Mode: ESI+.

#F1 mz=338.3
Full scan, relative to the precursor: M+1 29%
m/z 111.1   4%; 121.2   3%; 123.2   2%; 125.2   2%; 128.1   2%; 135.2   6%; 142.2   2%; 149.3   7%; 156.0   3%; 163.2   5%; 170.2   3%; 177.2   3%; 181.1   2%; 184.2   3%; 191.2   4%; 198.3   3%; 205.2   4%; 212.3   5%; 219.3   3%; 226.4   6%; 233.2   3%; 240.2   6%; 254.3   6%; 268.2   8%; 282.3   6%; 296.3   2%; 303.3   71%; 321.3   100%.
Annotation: Ion formula probably C22H44NO+. The call may need more than this one scan. Observed at 41.6 min. Collision energy 35.

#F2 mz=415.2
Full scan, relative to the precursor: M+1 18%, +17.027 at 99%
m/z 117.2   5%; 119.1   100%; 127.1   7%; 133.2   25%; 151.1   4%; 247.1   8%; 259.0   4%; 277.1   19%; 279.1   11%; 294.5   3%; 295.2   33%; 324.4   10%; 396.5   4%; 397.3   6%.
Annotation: Ion formula probably C24H31O6+. The call may need more than this one scan. Observed at 40.6 min. Collision energy 35.

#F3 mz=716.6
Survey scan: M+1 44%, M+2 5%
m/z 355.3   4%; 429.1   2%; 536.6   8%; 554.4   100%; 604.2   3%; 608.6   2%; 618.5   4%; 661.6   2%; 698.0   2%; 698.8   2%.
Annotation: Ion formula probably C40H78NO9+. The call may need more than this one scan. Observed at 45.3 min. Collision energy 35.

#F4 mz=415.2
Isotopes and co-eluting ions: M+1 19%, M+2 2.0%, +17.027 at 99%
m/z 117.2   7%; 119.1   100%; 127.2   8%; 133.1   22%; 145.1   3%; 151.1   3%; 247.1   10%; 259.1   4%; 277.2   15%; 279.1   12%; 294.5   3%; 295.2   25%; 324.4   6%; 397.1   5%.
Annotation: Ion formula probably C24H31O6+. The call may need more than this one scan. Observed at 40.6 min. Collision energy 35.

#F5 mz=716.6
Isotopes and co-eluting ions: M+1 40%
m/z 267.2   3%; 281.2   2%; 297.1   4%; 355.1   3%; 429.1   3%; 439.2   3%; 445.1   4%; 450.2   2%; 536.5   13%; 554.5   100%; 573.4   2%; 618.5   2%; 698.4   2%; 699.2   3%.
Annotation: Ion formula probably C40H78NO9+. The call may need more than this one scan. Observed at 45.7 min. Collision energy 35.

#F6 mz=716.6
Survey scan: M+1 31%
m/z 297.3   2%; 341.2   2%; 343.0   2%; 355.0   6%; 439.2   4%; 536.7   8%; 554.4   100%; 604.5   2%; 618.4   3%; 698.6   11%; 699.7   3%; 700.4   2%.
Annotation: Ion formula probably C40H78NO9+. The call may need more than this one scan. Observed at 45.8 min. Collision energy 35.

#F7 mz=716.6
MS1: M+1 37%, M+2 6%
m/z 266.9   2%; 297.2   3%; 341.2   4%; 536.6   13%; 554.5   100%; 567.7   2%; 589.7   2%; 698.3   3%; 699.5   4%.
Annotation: Ion formula probably C40H78NO9+. The call may need more than this one scan. Observed at 45.6 min. Collision energy 35.

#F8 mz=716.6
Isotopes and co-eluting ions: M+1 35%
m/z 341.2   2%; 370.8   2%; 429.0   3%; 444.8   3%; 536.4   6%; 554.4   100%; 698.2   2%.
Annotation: Ion formula probably C40H78NO9+. The call may need more than this one scan. Observed at 45.8 min. Collision energy 35.

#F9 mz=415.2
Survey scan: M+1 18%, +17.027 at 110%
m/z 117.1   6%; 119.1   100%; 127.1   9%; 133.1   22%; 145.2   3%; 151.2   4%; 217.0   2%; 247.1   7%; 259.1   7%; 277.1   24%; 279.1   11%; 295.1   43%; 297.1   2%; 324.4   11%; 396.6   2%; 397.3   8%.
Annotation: Ion formula probably C24H31O6+. The call may need more than this one scan. Observed at 40.7 min. Collision energy 35.

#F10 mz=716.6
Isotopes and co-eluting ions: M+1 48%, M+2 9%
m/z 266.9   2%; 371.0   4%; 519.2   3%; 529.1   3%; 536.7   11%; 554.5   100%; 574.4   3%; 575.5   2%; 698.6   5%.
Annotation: Ion formula probably C40H78NO9+. The call may need more than this one scan. Observed at 45.4 min. Collision energy 35.

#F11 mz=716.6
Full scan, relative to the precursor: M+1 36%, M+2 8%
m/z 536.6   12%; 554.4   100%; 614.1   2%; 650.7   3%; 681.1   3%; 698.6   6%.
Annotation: Ion formula probably C40H78NO9+. The call may need more than this one scan. Observed at 45.6 min. Collision energy 35.

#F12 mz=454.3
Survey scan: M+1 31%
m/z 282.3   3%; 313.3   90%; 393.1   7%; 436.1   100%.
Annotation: Ion formula probably C21H45NO7P+. The call may need more than this one scan. Observed at 41.4 min. Collision energy 35.

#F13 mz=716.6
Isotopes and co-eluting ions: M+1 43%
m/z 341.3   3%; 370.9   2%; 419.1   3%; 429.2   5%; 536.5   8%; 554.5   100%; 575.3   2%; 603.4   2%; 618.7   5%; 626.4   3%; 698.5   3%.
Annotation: Ion formula probably C40H78NO9+. The call may need more than this one scan. Observed at 45.4 min. Collision energy 35.

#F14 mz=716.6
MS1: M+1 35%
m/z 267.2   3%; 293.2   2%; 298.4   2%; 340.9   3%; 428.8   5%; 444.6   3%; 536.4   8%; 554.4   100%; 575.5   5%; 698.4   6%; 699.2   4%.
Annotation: Ion formula probably C40H78NO9+. The call may need more than this one scan. Observed at 45.6 min. Collision energy 35.

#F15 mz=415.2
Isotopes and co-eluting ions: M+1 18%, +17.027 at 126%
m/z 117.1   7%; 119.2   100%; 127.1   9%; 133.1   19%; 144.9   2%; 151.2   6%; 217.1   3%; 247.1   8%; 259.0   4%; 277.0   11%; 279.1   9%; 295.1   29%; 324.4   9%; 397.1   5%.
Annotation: Ion formula probably C24H31O6+. The call may need more than this one scan. Observed at 40.7 min. Collision energy 35.

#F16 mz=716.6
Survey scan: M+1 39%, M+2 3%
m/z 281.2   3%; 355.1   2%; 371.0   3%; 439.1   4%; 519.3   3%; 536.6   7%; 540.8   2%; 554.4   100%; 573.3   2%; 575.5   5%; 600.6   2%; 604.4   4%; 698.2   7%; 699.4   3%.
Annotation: Ion formula probably C40H78NO9+. The call may need more than this one scan. Observed at 45.8 min. Collision energy 35.

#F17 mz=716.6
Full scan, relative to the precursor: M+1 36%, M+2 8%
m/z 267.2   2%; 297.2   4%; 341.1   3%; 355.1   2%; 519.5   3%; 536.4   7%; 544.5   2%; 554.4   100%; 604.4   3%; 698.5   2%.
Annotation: Ion formula probably C40H78NO9+. The call may need more than this one scan. Observed at 45.9 min. Collision energy 35.

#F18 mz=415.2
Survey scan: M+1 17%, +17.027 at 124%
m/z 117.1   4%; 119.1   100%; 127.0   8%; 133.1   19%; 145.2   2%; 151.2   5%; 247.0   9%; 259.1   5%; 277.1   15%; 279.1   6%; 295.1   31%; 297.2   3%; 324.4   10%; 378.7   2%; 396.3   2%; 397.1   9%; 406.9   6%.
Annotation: Ion formula probably C24H31O6+. The call may need more than this one scan. Observed at 40.7 min. Collision energy 35.

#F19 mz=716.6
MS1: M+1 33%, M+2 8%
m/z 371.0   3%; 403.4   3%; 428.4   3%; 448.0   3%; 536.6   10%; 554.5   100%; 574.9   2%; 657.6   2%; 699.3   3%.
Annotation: Ion formula probably C40H78NO9+. The call may need more than this one scan. Observed at 45.5 min. Collision energy 35.

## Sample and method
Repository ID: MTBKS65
